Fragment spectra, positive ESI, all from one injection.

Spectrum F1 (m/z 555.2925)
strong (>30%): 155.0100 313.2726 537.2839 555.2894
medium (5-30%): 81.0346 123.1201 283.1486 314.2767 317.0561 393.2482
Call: Tentatively the lipid LPI 16:0 (C25H49O12P, [M+H-H2O]+). Retention time: 450 s.
Peak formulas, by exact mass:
m/z 555.2894 C25H48O11P+ (precursor)
m/z 537.2839 C25H46O10P+
m/z 393.2482 C19H37O8+
m/z 313.2726 C19H37O3+
m/z 283.1486 C22H19+
m/z 155.0100 C3H8O5P+

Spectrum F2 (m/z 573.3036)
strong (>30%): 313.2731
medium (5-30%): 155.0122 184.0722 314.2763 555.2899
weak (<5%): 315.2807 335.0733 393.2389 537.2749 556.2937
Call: Likely the lipid LPI 16:0 (C25H49O12P, [M+H]+). Retention time: 451 s.
Peak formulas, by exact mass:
m/z 555.2899 C25H48O11P+
m/z 313.2731 C19H37O3+

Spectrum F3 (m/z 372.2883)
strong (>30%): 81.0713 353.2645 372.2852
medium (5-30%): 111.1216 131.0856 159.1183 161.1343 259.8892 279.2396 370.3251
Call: Fragments with one fitting formula: 131.0856 C10H11+. Formula: undetermined. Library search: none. Retention time: 463 s.

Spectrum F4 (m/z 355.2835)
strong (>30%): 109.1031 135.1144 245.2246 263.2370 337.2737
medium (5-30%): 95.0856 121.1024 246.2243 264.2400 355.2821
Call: Likely the lipid MG 18:2 (C21H38O4, [M+H]+). Retention time: 471 s.
Peak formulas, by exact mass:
m/z 355.2821 C21H39O4+ (precursor)
m/z 337.2737 C21H37O3+
m/z 263.2370 C18H31O+
m/z 245.2246 C18H29+
m/z 95.0856 C7H11+

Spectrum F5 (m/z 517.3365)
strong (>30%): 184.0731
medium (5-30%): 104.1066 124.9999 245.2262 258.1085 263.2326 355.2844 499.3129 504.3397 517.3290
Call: Fragments with one fitting formula: 104.1066 C5H14NO+. Often a marker: 104.1066 (choline); isomers are possible. Formula: undetermined. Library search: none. Retention time: 472 s.

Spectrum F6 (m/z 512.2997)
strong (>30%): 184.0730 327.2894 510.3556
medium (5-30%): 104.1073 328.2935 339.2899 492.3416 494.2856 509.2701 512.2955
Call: Composition C23H47NO9P+; not identified further. Likely class: Glycerophospholipids. Retention time: 480 s.
Peak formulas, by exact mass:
m/z 512.2955 C23H47NO9P+ (precursor)
m/z 494.2856 C23H45NO8P+
m/z 339.2899 C21H39O3+
m/z 327.2894 C20H39O3+
m/z 184.0730 C5H15NO4P+
m/z 104.1073 C5H14NO+

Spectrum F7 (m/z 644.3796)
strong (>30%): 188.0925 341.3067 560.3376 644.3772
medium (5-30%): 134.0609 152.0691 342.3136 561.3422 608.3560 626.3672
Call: Ion formula probably C29H59NO12P+. A better scan would help confirm this. Retention time: 488 s.
Peak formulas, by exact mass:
m/z 644.3772 C29H59NO12P+ (precursor)
m/z 626.3672 C29H57NO11P+
m/z 608.3560 C29H55NO10P+
m/z 342.3136 C24H40N+
m/z 188.0925 C8H14NO4+
Ranked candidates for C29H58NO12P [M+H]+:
CCCCCCCCCCCCCCCCCC(=O)OC(CO)COP(=O)(O)OCCNCC1(O)OCC(O)C(O)C1O 0.09
CCCCCCCCCCCCCCCCCC(=O)OCC(O)COP(=O)(O)OCCNCC1(O)OCC(O)C(O)C1O 0.09
something else 0.82

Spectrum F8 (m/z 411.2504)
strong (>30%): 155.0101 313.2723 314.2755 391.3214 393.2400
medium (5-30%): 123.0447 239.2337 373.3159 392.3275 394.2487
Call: Likely the lipid LPA 16:0 (C19H39O7P, [M+H]+). Retention time: 501 s.
Peak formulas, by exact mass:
m/z 393.2400 C19H38O6P+
m/z 313.2723 C19H37O3+
m/z 155.0101 C3H8O5P+
m/z 123.0447 C7H7O2+

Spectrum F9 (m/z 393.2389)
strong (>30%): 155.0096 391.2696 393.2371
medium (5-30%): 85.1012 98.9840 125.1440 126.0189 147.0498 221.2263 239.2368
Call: Ion formula probably C19H38O6P+. Retention time: 503 s.
Peak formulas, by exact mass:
m/z 393.2371 C19H38O6P+ (precursor)
m/z 239.2368 C16H31O+
m/z 221.2263 C16H29+
m/z 155.0096 C3H8O5P+
m/z 98.9840 H4O4P+
m/z 85.1012 C6H13+

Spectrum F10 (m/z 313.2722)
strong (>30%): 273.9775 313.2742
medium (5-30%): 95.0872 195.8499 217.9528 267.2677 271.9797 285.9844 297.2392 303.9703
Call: Ion formula probably C19H37O3+. This spectrum alone may not be enough to confirm it. Much of the strong signal is not assigned to this ion. Retention time: 504 s.

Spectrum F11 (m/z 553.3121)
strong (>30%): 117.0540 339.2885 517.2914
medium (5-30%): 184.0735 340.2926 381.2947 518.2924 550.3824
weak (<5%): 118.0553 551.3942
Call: Ion formula probably C26H50O10P+. Retention time: 528 s.
Peak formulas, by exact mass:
m/z 517.2914 C26H46O8P+
m/z 339.2885 C21H39O3+
m/z 184.0735 C9H12O4+•
m/z 117.0540 C5H9O3+

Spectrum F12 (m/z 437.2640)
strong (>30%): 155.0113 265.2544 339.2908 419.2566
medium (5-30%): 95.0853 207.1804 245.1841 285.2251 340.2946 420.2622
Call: Tentatively the lipid LPA 18:1 (C21H41O7P, [M+H]+). Retention time: 528 s.
Peak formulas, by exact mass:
m/z 419.2566 C21H40O6P+
m/z 339.2908 C21H39O3+
m/z 95.0853 C7H11+

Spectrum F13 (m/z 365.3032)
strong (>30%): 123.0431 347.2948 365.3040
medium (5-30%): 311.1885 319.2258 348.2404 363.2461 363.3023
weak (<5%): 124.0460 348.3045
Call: Ion formula probably C23H41O3+. A better scan would help confirm this. Retention time: 529 s.
Peak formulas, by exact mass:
m/z 365.3040 C23H41O3+ (precursor)
m/z 347.2948 C23H39O2+
m/z 123.0431 C7H7O2+

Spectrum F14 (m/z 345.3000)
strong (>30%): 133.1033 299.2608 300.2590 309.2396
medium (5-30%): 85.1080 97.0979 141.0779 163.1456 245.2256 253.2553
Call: Ion formula probably C20H41O4+. Much of the strong signal is not assigned to this ion. Retention time: 535 s.

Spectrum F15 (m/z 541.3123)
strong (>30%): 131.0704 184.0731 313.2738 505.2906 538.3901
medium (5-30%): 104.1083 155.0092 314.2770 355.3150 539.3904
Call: Precursor loses 2 H2O to 505.2906. Fragments with one fitting formula: 131.0704 C6H11O3+. Formula: undetermined. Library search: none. Retention time: 536 s.

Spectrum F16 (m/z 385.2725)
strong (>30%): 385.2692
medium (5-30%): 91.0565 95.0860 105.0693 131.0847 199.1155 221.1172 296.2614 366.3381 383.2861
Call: Fragments with one fitting formula: 131.0847 C10H11+, 105.0693 C8H9+, 95.0860 C7H11+. Formula: undetermined. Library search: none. Retention time: 539 s.

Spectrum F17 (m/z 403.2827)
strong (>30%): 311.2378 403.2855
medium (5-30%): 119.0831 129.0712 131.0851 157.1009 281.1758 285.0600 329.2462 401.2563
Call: Ion formula probably C25H39O4+. Retention time: 540 s.

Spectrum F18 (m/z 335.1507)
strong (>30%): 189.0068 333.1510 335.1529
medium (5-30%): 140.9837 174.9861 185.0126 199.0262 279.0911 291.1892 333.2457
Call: Formula: undetermined. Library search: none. Retention time: 558 s.

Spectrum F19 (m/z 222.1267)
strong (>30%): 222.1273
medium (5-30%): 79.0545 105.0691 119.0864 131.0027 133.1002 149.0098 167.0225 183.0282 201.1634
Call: Fragments with one fitting formula: 79.0545 C6H7+. Formula: undetermined. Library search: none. Retention time: 562 s.

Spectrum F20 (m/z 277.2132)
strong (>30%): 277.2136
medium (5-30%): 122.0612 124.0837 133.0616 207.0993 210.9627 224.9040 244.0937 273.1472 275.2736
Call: Composition C16H30NaO2+; not identified further. This ion alone may not settle the call. Retention time: 574 s.

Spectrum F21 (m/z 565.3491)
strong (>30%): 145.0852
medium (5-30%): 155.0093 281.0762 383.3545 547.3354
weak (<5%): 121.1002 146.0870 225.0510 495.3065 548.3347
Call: Ion C28H54O9P+, likely [M+H]+ of C28H53O9P; structure open. Retention time: 608 s.
Peak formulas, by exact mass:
m/z 547.3354 C28H52O8P+
m/z 225.0510 C7H14O6P+
m/z 155.0093 C3H8O5P+
m/z 145.0852 C7H13O3+

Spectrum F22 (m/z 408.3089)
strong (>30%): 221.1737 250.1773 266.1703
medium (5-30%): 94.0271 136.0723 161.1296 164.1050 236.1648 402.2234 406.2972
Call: Formula: undetermined. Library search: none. Retention time: 617 s.

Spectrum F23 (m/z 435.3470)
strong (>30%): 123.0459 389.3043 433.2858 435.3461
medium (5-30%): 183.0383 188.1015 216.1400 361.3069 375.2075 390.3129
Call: Ion formula probably C27H47O4+. Retention time: 655 s.

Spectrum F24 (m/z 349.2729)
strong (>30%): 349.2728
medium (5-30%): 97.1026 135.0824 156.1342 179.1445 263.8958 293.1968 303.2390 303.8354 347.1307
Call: Composition C22H37O3+; not identified further. Retention time: 686 s.

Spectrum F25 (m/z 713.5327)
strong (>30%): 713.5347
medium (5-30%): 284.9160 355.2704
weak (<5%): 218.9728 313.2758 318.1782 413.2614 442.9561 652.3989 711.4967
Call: Ion formula probably C42H74NaO7+. This ion alone may not settle the call. Retention time: 688 s.

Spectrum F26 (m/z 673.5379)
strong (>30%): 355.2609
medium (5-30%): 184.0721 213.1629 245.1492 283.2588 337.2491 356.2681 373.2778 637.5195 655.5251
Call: [M+H]+ of C42H72O6; probably CCCCCCCCC=CCCCCCCCC(=O)OC1CCC2(C)C(C1)CC(O)C1C2CC(O)C2(C)C(C(C)CCC(=O)O)CCC12 or a near isomer. Likely class: Steroids and steroid derivatives. Retention time: 689 s.
Peak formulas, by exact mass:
m/z 655.5251 C42H71O5+
m/z 637.5195 C42H69O4+
m/z 356.2681 C24H36O2+•
m/z 355.2609 C24H35O2+
m/z 213.1629 C16H21+
m/z 184.0721 C9H12O4+•
Ranked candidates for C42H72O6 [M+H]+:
CCCCCCCCC=CCCCCCCCC(=O)OC1CCC2(C)C(C1)CC(O)C1C2CC(O)C2(C)C(C(C)CCC(=O)O)CCC12 0.35
something else 0.65

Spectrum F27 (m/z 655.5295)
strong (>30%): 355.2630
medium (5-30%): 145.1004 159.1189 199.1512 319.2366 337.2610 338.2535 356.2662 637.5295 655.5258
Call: [M+H]+ of C42H70O5; probably CCCCCC=CCC=CCCCCCCCC(=O)OC1CCC2(C)C(CCC3C2CC(O)C2(C)C(C(C)CCC(=O)O)CCC32)C1 or a near isomer. Retention time: 690 s.
Peak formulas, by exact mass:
m/z 655.5258 C42H71O5+ (precursor)
m/z 355.2630 C24H35O2+
m/z 145.1004 C11H13+
Ranked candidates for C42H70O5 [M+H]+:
CCCCCC=CCC=CCCCCCCCC(=O)OC1CCC2(C)C(CCC3C2CC(O)C2(C)C(C(C)CCC(=O)O)CCC32)C1 0.22
something else 0.78

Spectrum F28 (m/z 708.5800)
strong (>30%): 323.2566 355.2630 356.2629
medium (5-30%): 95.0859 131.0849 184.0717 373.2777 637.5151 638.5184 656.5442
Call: Fragments with one fitting formula: 131.0849 C10H11+, 95.0859 C7H11+. Formula: undetermined. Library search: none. Retention time: 691 s.

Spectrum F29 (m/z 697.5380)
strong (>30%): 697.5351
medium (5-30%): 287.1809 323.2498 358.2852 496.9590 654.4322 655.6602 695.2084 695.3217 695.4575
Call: Ion formula probably C42H74NaO6+. This ion alone may not settle the call. Retention time: 752 s.

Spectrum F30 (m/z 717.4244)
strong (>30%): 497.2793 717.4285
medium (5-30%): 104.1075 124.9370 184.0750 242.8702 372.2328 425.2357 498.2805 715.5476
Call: Fragments with one fitting formula: 104.1075 C5H14NO+. Often a marker: 104.1075 (choline); isomers are possible. Formula: undetermined. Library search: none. Retention time: 803 s.

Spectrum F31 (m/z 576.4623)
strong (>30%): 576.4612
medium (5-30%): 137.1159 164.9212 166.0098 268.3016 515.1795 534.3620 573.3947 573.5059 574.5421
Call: Ion formula probably C33H63NNaO5+. This ion alone may not settle the call. Retention time: 811 s.

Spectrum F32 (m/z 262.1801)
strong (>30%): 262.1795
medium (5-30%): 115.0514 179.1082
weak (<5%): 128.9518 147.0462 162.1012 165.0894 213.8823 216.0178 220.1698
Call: Ion C16H24NO2+, likely [M+H]+ of C16H23NO2; structure open. Retention time: 877 s.

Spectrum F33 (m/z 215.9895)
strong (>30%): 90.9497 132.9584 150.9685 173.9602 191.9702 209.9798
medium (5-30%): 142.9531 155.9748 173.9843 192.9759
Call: Likely inorganic or metal-containing ion. Retention time: 898 s.

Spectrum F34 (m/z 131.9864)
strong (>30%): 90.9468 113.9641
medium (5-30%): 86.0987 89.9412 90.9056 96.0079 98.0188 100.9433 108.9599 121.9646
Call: Precursor loses CH5N to 100.9433. Fragments with one fitting formula: 96.0079 C4H2NO2+. Formula: undetermined. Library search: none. Retention time: 899 s.

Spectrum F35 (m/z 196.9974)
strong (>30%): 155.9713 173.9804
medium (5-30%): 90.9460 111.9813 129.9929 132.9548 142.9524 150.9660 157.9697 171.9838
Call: Likely inorganic or metal-containing ion. Retention time: 901 s.

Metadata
Organism or sample type: Mus musculus
MS platform: maXis
Study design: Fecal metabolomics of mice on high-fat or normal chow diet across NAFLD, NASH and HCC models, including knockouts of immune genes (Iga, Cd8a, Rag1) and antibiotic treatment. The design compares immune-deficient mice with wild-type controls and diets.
This injection: treatment: normal chow diet; material: feces; time: 6 months; genotype: wild type; extract: ethanol-water (9:1); method: reverse phase C18, ESI positive, maXis Impact HD; strain: C57Bl/6; antibiotics: none
Study: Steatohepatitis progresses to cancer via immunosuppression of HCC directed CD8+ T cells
